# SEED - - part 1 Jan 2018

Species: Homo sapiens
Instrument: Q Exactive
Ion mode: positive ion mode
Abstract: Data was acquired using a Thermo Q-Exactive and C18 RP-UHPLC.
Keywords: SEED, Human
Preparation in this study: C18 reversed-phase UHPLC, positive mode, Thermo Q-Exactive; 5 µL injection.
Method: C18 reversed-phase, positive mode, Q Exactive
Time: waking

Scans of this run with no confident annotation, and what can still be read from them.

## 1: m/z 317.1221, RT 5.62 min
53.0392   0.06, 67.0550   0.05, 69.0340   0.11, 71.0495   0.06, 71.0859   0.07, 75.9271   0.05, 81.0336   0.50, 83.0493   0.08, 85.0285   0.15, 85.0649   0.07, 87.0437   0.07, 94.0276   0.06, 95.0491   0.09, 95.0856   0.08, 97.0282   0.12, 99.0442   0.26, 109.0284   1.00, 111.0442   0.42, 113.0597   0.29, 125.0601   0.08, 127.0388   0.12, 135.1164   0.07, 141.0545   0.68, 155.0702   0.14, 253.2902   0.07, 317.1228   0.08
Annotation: Best ion formula, uncertain: C14H21O8+. Confidence 0.81.
Assigned peaks: 53.0392: C4H5+; 67.0550: C5H7+; 69.0340: C4H5O+; 71.0495: C4H7O+; 71.0859: C5H11+; 81.0336: C5H5O+; 83.0493: C5H7O+; 85.0285: C4H5O2+; 85.0649: C5H9O+; 87.0437: C4H7O2+; 95.0491: C6H7O+; 95.0856: C7H11+; 97.0282: C5H5O2+; 99.0442: C5H7O2+; 109.0284: C6H5O2+; 111.0442: C6H7O2+; 113.0597: C6H9O2+; 125.0601: C7H9O2+ (loss of C7H12O6); 127.0388: C6H7O3+ (loss of C8H14O5); 135.1164: C10H15+ (loss of C4H6O8); 141.0545: C7H9O3+ (loss of C7H12O5); 155.0702: C8H11O3+ (loss of C6H10O5); 317.1228: C14H21O8+ (precursor)

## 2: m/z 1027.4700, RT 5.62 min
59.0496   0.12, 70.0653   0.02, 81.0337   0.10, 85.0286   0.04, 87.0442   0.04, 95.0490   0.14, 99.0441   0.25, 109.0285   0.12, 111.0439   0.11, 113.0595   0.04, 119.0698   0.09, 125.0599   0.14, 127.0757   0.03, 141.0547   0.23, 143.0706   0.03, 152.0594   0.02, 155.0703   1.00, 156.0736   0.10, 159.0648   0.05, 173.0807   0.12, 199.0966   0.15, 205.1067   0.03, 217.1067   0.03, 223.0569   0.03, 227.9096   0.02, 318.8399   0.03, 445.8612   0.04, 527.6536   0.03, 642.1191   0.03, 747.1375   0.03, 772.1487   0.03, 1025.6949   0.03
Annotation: Fragments with one fitting formula: 173.0807 C8H13O4+, 155.0703 C8H11O3+, 141.0547 C7H9O3+, 125.0599 C7H9O2+, 119.0698 C5H11O3+, 111.0439 C6H7O2+, 109.0285 C6H5O2+, 99.0441 C5H7O2+, 95.0490 C6H7O+, 81.0337 C5H5O+, 59.0496 C3H7O+. No formula scored well. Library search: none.

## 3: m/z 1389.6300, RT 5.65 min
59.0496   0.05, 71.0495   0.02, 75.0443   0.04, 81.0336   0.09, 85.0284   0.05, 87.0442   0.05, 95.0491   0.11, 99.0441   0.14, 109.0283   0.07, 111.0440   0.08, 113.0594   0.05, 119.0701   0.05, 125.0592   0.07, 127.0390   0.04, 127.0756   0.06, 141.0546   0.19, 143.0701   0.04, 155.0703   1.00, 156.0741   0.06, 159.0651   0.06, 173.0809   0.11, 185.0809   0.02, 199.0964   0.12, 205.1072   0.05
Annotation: Fragments with one fitting formula: 173.0809 C8H13O4+, 159.0651 C7H11O4+, 155.0703 C8H11O3+, 141.0546 C7H9O3+, 127.0756 C7H11O2+, 125.0592 C7H9O2+, 113.0594 C6H9O2+, 111.0440 C6H7O2+, 109.0283 C6H5O2+, 99.0441 C5H7O2+, 95.0491 C6H7O+, 87.0442 C4H7O2+, 81.0336 C5H5O+, 59.0496 C3H7O+. No formula scored well. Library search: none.

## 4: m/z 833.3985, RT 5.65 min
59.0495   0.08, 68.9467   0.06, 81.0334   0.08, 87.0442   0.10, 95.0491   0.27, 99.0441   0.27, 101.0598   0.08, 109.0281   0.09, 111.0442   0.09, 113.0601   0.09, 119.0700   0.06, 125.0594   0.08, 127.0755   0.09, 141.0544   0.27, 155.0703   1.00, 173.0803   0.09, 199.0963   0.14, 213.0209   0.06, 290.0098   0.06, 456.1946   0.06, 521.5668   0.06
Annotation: Fragments with one fitting formula: 155.0703 C8H11O3+, 141.0544 C7H9O3+, 127.0755 C7H11O2+, 125.0594 C7H9O2+, 119.0700 C5H11O3+, 113.0601 C6H9O2+, 111.0442 C6H7O2+, 109.0281 C6H5O2+, 101.0598 C5H9O2+, 99.0441 C5H7O2+, 95.0491 C6H7O+, 87.0442 C4H7O2+, 81.0334 C5H5O+, 59.0495 C3H7O+. No formula scored well. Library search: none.

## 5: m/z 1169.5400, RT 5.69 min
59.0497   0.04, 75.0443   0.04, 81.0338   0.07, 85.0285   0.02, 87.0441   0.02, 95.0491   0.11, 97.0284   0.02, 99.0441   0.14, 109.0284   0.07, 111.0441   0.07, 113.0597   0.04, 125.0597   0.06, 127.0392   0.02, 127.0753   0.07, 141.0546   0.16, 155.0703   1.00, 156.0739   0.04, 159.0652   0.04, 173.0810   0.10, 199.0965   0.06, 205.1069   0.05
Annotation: Best ion formula, uncertain: C50H89O30+. This ion alone may not settle the call. Confidence 0.63.
Assigned peaks: 75.0443: C3H7O2+; 81.0338: C5H5O+; 95.0491: C6H7O+; 99.0441: C5H7O2+; 109.0284: C6H5O2+; 111.0441: C6H7O2+; 113.0597: C6H9O2+; 125.0597: C7H9O2+; 127.0753: C7H11O2+; 141.0546: C7H9O3+; 155.0703: C8H11O3+; 159.0652: C7H11O4+; 173.0810: C8H13O4+; 199.0965: C10H15O4+; 205.1069: C9H17O5+

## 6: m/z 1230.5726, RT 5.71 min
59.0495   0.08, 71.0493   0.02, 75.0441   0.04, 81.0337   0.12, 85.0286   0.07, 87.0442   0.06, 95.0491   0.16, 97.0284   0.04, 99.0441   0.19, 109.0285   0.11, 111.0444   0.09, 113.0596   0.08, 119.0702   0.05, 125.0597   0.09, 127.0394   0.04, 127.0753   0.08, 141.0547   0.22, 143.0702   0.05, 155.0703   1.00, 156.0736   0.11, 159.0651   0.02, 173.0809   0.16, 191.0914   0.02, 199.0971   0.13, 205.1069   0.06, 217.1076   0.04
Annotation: Fragments with one fitting formula: 173.0809 C8H13O4+, 155.0703 C8H11O3+, 143.0702 C7H11O3+, 141.0547 C7H9O3+, 127.0753 C7H11O2+, 125.0597 C7H9O2+, 113.0596 C6H9O2+, 111.0444 C6H7O2+, 109.0285 C6H5O2+, 99.0441 C5H7O2+, 95.0491 C6H7O+, 87.0442 C4H7O2+, 85.0286 C4H5O2+, 81.0337 C5H5O+, 59.0495 C3H7O+. No formula scored well. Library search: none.

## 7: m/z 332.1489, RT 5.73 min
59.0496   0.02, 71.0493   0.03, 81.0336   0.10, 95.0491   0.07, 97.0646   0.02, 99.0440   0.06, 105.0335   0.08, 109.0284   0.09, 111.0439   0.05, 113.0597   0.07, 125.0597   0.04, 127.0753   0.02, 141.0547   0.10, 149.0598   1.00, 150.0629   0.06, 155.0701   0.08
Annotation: Tentatively Diethylene glycol dibenzoate, O=C(OCCOCCOC(=O)c1ccccc1)c1ccccc1 or a related isomer (C18H18O5, [M+NH4]+). Confidence 0.58.
Assigned peaks: 81.0336: C5H5O+; 95.0491: C6H7O+; 99.0440: C5H7O2+; 105.0335: C7H5O+; 109.0284: C6H5O2+; 111.0439: C6H7O2+; 113.0597: C6H9O2+; 141.0547: C7H9O3+ (loss of C11H13NO2); 149.0598: C9H9O2+ (loss of C9H13NO3); 155.0701: C8H11O3+ (loss of C10H11NO2)
Chance of each structure for C18H18O5 [M+NH4]+: Diethylene glycol dibenzoate, O=C(OCCOCCOC(=O)c1ccccc1)c1ccccc1: 0.31; not listed: 0.69

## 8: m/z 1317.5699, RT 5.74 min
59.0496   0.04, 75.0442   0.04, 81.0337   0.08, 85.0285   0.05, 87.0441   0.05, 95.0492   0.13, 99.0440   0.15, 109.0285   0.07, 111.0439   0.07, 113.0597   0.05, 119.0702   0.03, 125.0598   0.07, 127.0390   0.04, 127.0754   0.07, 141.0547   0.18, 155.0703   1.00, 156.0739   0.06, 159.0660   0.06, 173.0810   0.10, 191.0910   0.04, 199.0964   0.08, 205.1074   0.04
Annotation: Fragments with one fitting formula: 173.0810 C8H13O4+, 155.0703 C8H11O3+, 141.0547 C7H9O3+, 127.0754 C7H11O2+, 125.0598 C7H9O2+, 111.0439 C6H7O2+, 109.0285 C6H5O2+, 99.0440 C5H7O2+, 95.0492 C6H7O+, 85.0285 C4H5O2+, 81.0337 C5H5O+. No formula scored well. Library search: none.

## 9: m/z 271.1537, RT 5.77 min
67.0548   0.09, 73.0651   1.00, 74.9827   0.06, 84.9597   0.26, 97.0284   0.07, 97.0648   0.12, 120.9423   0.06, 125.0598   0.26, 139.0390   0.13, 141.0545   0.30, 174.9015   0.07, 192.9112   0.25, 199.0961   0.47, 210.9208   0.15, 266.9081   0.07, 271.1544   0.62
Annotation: Best ion formula, uncertain: C14H23O5+. This spectrum alone may not be enough to confirm it. Confidence 0.64.
Assigned peaks: 67.0548: C5H7+; 73.0651: C4H9O+ (loss of C10H14O4); 97.0284: C5H5O2+ (loss of C9H18O3); 97.0648: C6H9O+ (loss of C8H14O4); 125.0598: C7H9O2+ (loss of C7H14O3); 139.0390: C7H7O3+ (loss of C7H16O2); 141.0545: C7H9O3+ (loss of C7H14O2); 199.0961: C10H15O4+ (loss of C4H8O); 271.1544: C14H23O5+ (precursor)

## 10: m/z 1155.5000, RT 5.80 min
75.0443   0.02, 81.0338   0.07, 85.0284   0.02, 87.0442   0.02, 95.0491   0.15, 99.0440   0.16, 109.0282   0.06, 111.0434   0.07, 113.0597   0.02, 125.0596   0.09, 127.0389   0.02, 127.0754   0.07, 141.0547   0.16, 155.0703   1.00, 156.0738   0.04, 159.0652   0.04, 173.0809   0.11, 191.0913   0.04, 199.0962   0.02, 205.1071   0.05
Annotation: Fragments with one fitting formula: 173.0809 C8H13O4+, 155.0703 C8H11O3+, 141.0547 C7H9O3+, 127.0754 C7H11O2+, 125.0596 C7H9O2+, 109.0282 C6H5O2+, 99.0440 C5H7O2+, 95.0491 C6H7O+, 81.0338 C5H5O+. No formula scored well. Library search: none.

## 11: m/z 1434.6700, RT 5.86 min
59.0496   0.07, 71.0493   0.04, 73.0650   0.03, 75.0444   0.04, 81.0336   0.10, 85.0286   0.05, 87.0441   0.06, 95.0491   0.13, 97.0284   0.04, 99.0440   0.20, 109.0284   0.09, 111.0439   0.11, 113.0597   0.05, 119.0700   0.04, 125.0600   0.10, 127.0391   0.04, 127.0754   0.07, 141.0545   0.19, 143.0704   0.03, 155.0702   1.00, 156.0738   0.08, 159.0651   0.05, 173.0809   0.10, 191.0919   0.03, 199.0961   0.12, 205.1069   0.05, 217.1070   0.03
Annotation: Fragments with one fitting formula: 173.0809 C8H13O4+, 159.0651 C7H11O4+, 155.0702 C8H11O3+, 141.0545 C7H9O3+, 127.0754 C7H11O2+, 125.0600 C7H9O2+, 113.0597 C6H9O2+, 111.0439 C6H7O2+, 109.0284 C6H5O2+, 99.0440 C5H7O2+, 95.0491 C6H7O+, 87.0441 C4H7O2+, 85.0286 C4H5O2+, 81.0336 C5H5O+, 59.0496 C3H7O+. No formula scored well. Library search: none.

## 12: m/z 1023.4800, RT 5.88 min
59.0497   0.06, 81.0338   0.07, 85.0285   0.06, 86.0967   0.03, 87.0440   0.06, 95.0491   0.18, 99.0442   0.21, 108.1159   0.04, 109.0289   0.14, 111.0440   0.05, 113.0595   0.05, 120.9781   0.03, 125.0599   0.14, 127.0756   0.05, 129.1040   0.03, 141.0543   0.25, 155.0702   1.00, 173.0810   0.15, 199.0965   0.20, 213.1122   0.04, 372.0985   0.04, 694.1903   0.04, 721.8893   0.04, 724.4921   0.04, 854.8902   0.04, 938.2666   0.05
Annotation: Fragments with one fitting formula: 173.0810 C8H13O4+, 155.0702 C8H11O3+, 141.0543 C7H9O3+, 127.0756 C7H11O2+, 125.0599 C7H9O2+, 109.0289 C6H5O2+, 99.0442 C5H7O2+, 95.0491 C6H7O+, 87.0440 C4H7O2+, 85.0285 C4H5O2+, 81.0338 C5H5O+, 59.0497 C3H7O+. No formula scored well. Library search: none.

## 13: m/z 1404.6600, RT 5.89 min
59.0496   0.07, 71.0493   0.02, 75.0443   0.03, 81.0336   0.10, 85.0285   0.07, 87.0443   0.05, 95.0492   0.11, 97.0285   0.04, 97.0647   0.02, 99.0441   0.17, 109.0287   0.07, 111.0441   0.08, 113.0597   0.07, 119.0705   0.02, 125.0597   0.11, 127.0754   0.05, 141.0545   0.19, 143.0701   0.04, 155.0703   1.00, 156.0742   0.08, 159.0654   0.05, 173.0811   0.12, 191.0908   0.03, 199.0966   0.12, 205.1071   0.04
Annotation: Fragments with one fitting formula: 173.0811 C8H13O4+, 155.0703 C8H11O3+, 141.0545 C7H9O3+, 125.0597 C7H9O2+, 113.0597 C6H9O2+, 111.0441 C6H7O2+, 109.0287 C6H5O2+, 99.0441 C5H7O2+, 95.0492 C6H7O+, 85.0285 C4H5O2+, 81.0336 C5H5O+, 59.0496 C3H7O+. No formula scored well. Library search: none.

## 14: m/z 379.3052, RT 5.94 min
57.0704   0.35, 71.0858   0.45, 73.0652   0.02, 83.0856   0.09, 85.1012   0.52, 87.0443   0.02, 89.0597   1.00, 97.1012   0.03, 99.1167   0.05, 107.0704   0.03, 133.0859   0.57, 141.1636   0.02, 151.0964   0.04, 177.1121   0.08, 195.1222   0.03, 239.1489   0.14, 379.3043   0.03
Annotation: Tentatively 2-[2-[2-[2-(2-decoxyethoxy)ethoxy]ethoxy]ethoxy]ethanol, CCCCCCCCCCOCCOCCOCCOCCOCCO or a related isomer (C20H42O6, [M+H]+). Confidence 0.63.
Assigned peaks: 57.0704: C4H9+; 71.0858: C5H11+; 83.0856: C6H11+; 85.1012: C6H13+; 89.0597: C4H9O2+; 99.1167: C7H15+; 133.0859: C6H13O3+; 151.0964: C6H15O4+; 177.1121: C8H17O4+; 239.1489: C10H23O6+ (loss of C10H20); 379.3043: C20H43O6+ (precursor)
Chance of each structure for C20H42O6 [M+H]+: 2-[2-[2-[2-(2-decoxyethoxy)ethoxy]ethoxy]ethoxy]ethanol, CCCCCCCCCCOCCOCCOCCOCCOCCO: 0.63; CCCCCCC(C)CCOCCOCCOCCOCCOCCO: 0.03; not listed: 0.34

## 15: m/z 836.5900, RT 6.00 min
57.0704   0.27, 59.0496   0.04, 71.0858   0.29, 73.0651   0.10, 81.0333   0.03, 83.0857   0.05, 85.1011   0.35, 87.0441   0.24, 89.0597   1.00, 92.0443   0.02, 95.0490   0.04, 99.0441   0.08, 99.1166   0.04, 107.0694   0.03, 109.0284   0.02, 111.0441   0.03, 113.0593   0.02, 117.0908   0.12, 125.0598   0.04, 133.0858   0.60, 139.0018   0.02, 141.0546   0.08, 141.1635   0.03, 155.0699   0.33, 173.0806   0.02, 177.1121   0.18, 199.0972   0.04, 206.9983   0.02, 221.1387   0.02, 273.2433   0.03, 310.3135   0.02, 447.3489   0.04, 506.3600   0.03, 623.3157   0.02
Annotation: Ion C40H86NO16+, likely [M+NH4]+ of C40H82O16; structure open. Confidence 0.90.
Assigned peaks: 57.0704: C4H9+; 59.0496: C3H7O+; 71.0858: C5H11+; 73.0651: C4H9O+; 83.0857: C6H11+; 85.1011: C6H13+; 87.0441: C4H7O2+; 89.0597: C4H9O2+; 95.0490: C6H7O+; 99.0441: C5H7O2+; 99.1166: C7H15+; 117.0908: C6H13O2+; 133.0858: C6H13O3+; 141.0546: C7H9O3+; 155.0699: C8H11O3+; 177.1121: C8H17O4+; 199.0972: C10H15O4+
Chance of each structure for C40H82O16 [M+NH4]+: CCCCCCCCCCOCCOCCOCCOCCOCCOCCOCCOCCOCCOCCOCCOCCOCCOCCOCCO: 0.48; not listed: 0.52

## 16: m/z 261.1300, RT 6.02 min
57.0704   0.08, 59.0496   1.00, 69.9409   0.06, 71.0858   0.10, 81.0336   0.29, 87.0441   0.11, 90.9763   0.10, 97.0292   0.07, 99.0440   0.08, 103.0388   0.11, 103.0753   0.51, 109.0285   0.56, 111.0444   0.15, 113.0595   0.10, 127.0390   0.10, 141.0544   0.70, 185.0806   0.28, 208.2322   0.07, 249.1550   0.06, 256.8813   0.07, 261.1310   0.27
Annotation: Fragments with one fitting formula: 103.0753 C5H11O2+, 81.0336 C5H5O+, 71.0858 C5H11+, 59.0496 C3H7O+, 57.0704 C4H9+. No formula scored well. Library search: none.
